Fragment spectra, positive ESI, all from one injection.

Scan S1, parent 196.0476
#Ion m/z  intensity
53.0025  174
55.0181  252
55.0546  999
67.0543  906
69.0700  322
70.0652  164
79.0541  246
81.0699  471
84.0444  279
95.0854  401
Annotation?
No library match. Formula: undetermined. Low-mass fragments fit 84.0444 C4H6NO+, 55.0181 C3H3O+. Commonly read as 84.0444 (glutamate or glutamine fragment), though other structures fit. Retention time: 465 s.

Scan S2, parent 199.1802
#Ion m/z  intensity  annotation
53.0026  125  C3HO+
55.0181  117  C3H3O+
55.0546  999  C4H7+
55.9347  113
57.0702  425  C4H9+
69.0700  389  C5H9+
74.0965  304  C4H12N+
83.0854  195  C6H11+
97.0077  139
141.0009  139
Which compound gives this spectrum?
C11H23N2O+; most likely C11H22N2O as [M+H]+. No structure assigned. (p = 0.84). Retention time: 467 s.

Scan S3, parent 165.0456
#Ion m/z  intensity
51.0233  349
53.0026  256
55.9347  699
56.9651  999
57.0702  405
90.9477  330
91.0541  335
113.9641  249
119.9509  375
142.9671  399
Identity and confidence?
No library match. Formula: undetermined. Low-mass fragments fit 91.0541 C7H7+, 51.0233 C4H3+. Commonly read as 91.0541 (benzyl or tropylium), though other structures fit. Retention time: 467 s.

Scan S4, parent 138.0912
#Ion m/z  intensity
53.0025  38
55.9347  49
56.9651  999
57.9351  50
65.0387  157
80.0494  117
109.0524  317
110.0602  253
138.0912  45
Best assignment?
Composition C8H12NO+; not identified further. Much of the strong signal is not assigned to this ion. Retention time: 469 s.

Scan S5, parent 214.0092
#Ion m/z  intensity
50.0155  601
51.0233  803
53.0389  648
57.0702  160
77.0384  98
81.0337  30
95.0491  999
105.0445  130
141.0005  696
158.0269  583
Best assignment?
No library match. Formula candidates: C9H9ClNOS+, score 0.18. Retention time: 470 s.

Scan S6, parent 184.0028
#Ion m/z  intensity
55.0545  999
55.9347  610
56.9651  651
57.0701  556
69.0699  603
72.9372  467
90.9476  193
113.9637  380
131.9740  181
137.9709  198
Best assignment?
Reads as inorganic or metal-containing ion. (p = 0.80). Retention time: 471 s.

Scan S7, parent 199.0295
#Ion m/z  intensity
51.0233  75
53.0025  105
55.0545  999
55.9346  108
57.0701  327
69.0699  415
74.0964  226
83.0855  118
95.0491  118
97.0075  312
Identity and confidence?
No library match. Formula: undetermined. Retention time: 471 s.

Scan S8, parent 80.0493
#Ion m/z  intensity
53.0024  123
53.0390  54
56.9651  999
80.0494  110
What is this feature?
Best ion formula, uncertain: C5H6N+. Much of the strong signal is not assigned to this ion. Retention time: 478 s.

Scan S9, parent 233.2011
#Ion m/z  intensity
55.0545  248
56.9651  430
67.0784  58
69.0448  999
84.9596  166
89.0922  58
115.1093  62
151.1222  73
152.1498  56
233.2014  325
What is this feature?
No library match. Formula: undetermined. Low-mass fragments fit 151.1222 C9H15N2+, 69.0448 C3H5N2+, 55.0545 C4H7+. Retention time: 478 s.

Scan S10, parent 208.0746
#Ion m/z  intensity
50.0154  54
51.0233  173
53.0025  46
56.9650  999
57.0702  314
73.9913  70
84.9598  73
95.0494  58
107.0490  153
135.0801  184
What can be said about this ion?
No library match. Formula: undetermined. Low-mass fragments fit 57.0702 C4H9+, 51.0233 C4H3+. Retention time: 481 s.

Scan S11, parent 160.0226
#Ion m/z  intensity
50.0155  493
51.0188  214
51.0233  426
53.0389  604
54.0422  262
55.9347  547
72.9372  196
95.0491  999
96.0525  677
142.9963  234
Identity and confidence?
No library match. Formula: undetermined. Losses from the precursor: NH3 to 142.9963. Retention time: 483 s.

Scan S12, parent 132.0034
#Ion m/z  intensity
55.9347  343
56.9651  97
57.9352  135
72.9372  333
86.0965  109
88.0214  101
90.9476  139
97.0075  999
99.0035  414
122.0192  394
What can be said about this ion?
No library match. Formula: undetermined. Retention time: 485 s.

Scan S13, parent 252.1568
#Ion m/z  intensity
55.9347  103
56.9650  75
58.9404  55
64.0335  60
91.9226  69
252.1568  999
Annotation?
Best ion formula, uncertain: C12H23NNaO3+. This ion alone may not settle the call. Retention time: 491 s.

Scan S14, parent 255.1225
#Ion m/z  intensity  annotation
50.0155  489  C4H2+•
51.0233  879  C4H3+
53.0390  434  C4H5+
56.9651  999
95.0491  782  C6H7O+
141.0006  157
158.0269  779
195.1012  481  C11H15O3+ (loss of C2H4O2)
214.0897  308
231.9943  243
Best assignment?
C13H19O5+; most likely C13H18O5 as [M+H]+. No structure assigned. (p = 0.97). Retention time: 502 s.
Candidates for C13H18O5 [M+H]+, with the chance of each: 0.47 3,4-dimethyl-5-carboxyethyl-2-furanbutanoic acid, Cc1c(CCCC(=O)O)oc(CCC(=O)O)c1C | 0.13 4-methyl-5-carboxyethyl-2-furanpentanoic acid, Cc1cc(CCCCC(=O)O)oc1CCC(=O)O | 0.40 not listed

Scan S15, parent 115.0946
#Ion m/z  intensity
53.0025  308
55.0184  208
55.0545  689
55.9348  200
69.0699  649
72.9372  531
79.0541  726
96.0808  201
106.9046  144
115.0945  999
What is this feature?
Tentatively Caprolactam, OC1=NCCCCC1 (C6H11NO, [M+H]+). The selected precursor is its M+1 isotope peak. (p = 0.67). Retention time: 503 s.

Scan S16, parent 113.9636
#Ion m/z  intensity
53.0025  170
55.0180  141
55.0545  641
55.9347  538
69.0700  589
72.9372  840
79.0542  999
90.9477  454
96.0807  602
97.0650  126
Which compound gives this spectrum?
Reads as iron adduct ion (FeC2H4NO+). (p = 0.93). Retention time: 507 s.

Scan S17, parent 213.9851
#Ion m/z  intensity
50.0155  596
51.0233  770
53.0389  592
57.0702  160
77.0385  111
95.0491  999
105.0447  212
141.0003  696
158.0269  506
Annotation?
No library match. Formula: undetermined. Retention time: 512 s.

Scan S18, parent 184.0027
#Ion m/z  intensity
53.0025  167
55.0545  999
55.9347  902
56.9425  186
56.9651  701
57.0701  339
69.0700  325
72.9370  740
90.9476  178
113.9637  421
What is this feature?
Reads as inorganic or metal-containing ion. (p = 0.80). Retention time: 513 s.

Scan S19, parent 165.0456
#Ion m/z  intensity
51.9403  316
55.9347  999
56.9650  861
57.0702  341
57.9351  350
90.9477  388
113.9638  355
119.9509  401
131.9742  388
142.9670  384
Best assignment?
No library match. Formula: undetermined. Retention time: 513 s.

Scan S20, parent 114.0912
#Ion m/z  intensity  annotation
55.0181  35  C3H3O+ (loss of C3H9N)
55.0545  91  C4H7+ (loss of C2H5NO)
55.9347  101
68.0495  20  C4H6N+ (loss of C2H6O)
69.0699  71  C5H9+ (loss of CH3NO)
72.9371  122
79.0542  93  C6H7+ (loss of H2O + NH3)
90.9473  50
96.0809  64  C6H10N+ (loss of H2O)
114.0913  999  C6H12NO+ precursor
What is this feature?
Composition C6H12NO+; not identified further. (p = 1.00). Retention time: 514 s.

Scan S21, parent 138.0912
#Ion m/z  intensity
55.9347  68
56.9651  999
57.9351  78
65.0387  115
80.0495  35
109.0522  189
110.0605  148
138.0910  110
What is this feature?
Composition C8H12NO+; not identified further. Much of the strong signal is not assigned to this ion. Retention time: 515 s.

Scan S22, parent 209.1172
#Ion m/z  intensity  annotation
50.0155  204  C4H2+•
51.0233  263  C4H3+
53.0025  65  C3HO+
53.0389  181  C4H5+
56.9651  999
57.0702  506  C4H9+
73.9912  53
95.0491  167  C6H7O+
141.0000  61
209.1165  145  C12H17O3+ precursor
Which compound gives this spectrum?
Best ion formula, uncertain: C12H17O3+. The call may need more than this one scan. (p = 0.62). Retention time: 516 s.

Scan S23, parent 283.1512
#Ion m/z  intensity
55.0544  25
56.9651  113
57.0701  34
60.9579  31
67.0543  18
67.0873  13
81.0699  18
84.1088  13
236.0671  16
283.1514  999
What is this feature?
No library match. Formula: undetermined. Low-mass fragments fit 81.0699 C6H9+, 67.0543 C5H7+, 57.0701 C4H9+, 55.0544 C4H7+. Retention time: 524 s.

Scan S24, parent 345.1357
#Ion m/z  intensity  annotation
115.0541  33
165.0697  421  C13H9+
166.0769  217  C13H10+•
201.0463  999  C13H10Cl+ (piece *C(c1ccccc1)c1ccc(Cl)cc1)
202.0500  110
331.0388  32
Which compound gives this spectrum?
Likely De(carboxymethoxy) cetirizine acetic acid, O=C(O)CN1CCN(C(c2ccccc2)c2ccc(Cl)cc2)CC1 (C19H21ClN2O2, [M+H]+). Class: Benzene and substituted derivatives. (p = 0.75). Retention time: 529 s.
Candidates for C19H21ClN2O2 [M+H]+, with the chance of each: 0.75 De(carboxymethoxy) cetirizine acetic acid, O=C(O)CN1CCN(C(c2ccccc2)c2ccc(Cl)cc2)CC1 | 0.25 not listed

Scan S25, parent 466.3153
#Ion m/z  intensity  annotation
55.0545  579  C4H7+
76.0393  588  C2H6NO2+
79.0542  474  C6H7+
91.0542  826  C7H7+
105.0700  474  C8H9+
337.2507  668  C24H33O+
412.2837  999  C26H38NO3+ (loss of 3 H2O)
430.2948  923  C26H40NO4+ (loss of 2 H2O)
448.3049  420  C26H42NO5+ (loss of H2O)
466.3171  422  C26H44NO6+ precursor
Best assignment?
Tentatively glycocholic acid, CC(CCC(=O)NCC(=O)O)C1CCC2C3C(O)CC4CC(O)CCC4(C)C3CC(O)C12C (C26H43NO6, [M+H]+). Class: Steroids and steroid derivatives. (p = 0.64). Retention time: 531 s.
Candidates for C26H43NO6 [M+H]+, with the chance of each: 0.64 glycocholic acid, CC(CCC(=O)NCC(=O)O)C1CCC2C3C(O)CC4CC(O)CCC4(C)C3CC(O)C12C | 0.11 CC(CCC(=O)NCC(=O)O)C1CCC2C3(O)CCC4CC(O)CCC4(C)C3CC(O)C12C | 0.03 CC(CCC(=O)NCC(=O)O)C1CCC2C3CC(O)C4C(O)CCCC4(C)C3CC(O)C12C | 0.22 not listed

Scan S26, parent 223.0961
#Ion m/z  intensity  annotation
51.0233  64  C4H3+
51.9403  55
71.0492  153  C4H7O+
121.0284  83  C7H5O2+
135.0440  44  C8H7O2+ (loss of C4H8O2)
139.0391  125  C7H7O3+ (loss of C5H8O)
153.0548  52  C8H9O3+ (loss of C4H6O)
163.0753  48  C10H11O2+ (loss of C2H4O2)
181.0858  999  C10H13O3+ (loss of C2H2O)
182.0895  113
Best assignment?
Composition C12H15O4+; not identified further. Class: Fatty Acyls. (p = 1.00). Retention time: 540 s.
Candidates for C12H16O5 [M+H-H2O]+, with the chance of each: 0.30 CMPF, CCCc1oc(CCC(=O)O)c(C(=O)O)c1C | 0.70 not listed

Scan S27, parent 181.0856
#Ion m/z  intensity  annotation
51.0233  109  C4H3+
53.0026  122  C3HO+
56.9651  421
65.0387  292  C5H5+
71.0491  144  C4H7O+
95.0490  145  C6H7O+ (loss of C4H6O2)
139.0388  130  C7H7O3+ (loss of C3H6)
153.0549  119  C8H9O3+ (loss of C2H4)
163.0752  186  C10H11O2+ (loss of H2O)
181.0858  999  C10H13O3+ precursor
Annotation?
Composition C10H13O3+; not identified further. Possibly formed in the source. (p = 1.00). Retention time: 540 s.

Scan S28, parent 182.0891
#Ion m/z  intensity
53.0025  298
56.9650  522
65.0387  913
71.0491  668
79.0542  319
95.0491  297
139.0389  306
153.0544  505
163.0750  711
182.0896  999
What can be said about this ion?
C10H13O3+; most likely C10H12O3 as [M+H]+. No structure assigned. The selected precursor is its M+1 isotope peak. (p = 0.74). Retention time: 542 s.

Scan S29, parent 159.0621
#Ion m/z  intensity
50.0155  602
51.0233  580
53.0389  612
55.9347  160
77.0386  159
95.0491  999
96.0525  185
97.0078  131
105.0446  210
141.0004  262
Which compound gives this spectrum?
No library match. Formula: undetermined. Low-mass fragments fit 105.0446 C6H5N2+. Retention time: 544 s.

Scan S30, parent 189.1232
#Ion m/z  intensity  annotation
56.0498  227  C3H6N+
56.9651  205
57.0701  120  C4H9+
58.0653  89  C3H8N+
70.0652  176  C4H8N+
74.9997  30
84.0681  88
84.0807  161  C5H10N+
113.1070  96  C6H13N2+ (loss of C2H4O3)
189.1233  999  C8H17N2O3+ precursor
Best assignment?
Tentatively 2-(2-piperazin-1-ylethoxy)acetic acid, O=C(O)COCCN1CCNCC1 (C8H16N2O3, [M+H]+). Class: Diazinanes. (p = 0.52). Retention time: 549 s.
Candidates for C8H16N2O3 [M+H]+, with the chance of each: 0.52 2-(2-piperazin-1-ylethoxy)acetic acid, O=C(O)COCCN1CCNCC1 | 0.48 not listed

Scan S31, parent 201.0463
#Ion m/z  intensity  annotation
50.0155  76
55.9347  86
62.0153  112
63.0231  276  C5H3+
74.0152  72
89.0384  70  C7H5+
165.0698  999  C13H9+ (loss of HCl)
166.0775  625  C13H10+•
167.0815  86
201.0465  844  C13H10Cl+ precursor
What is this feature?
Best ion formula, uncertain: C13H10Cl+. (p = 0.90). Retention time: 549 s.
Candidates for C13H11ClO [M+H-H2O]+, with the chance of each: 0.25 4-Chlorobenzhydrol, OC(c1ccccc1)c1ccc(Cl)cc1 | 0.10 (2-chlorophenyl)(phenyl)methanol, OC(c1ccccc1)c1ccccc1Cl | 0.65 not listed

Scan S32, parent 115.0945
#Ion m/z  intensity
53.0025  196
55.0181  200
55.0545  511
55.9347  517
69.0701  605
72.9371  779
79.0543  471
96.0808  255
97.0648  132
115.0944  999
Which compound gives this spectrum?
Composition C6H12NO+; not identified further. The selected precursor is its M+1 isotope peak. (p = 0.98). Retention time: 549 s.

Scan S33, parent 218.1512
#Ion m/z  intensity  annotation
50.0156  439  C4H2+•
51.0233  930  C4H3+
52.0266  307
53.0390  554  C4H5+
95.0490  999  C6H7O+
96.0525  410
141.0006  306
143.9995  142
161.0265  146
218.1517  525  C12H21NNaO+ precursor
Identity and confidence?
Best ion formula, uncertain: C12H21NNaO+. This ion alone may not settle the call. (p = 0.89). Retention time: 550 s.

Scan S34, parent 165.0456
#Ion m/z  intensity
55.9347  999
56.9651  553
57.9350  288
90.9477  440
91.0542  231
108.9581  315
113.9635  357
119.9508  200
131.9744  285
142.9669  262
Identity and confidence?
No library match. Formula: undetermined. Low-mass fragments fit 91.0542 C7H7+. Commonly read as 91.0542 (benzyl or tropylium), though other structures fit. Retention time: 560 s.

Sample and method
Species: Homo sapiens
Acquired on: Q Exactive
Clinical group: first episode psychosis
Material: plasma
Study: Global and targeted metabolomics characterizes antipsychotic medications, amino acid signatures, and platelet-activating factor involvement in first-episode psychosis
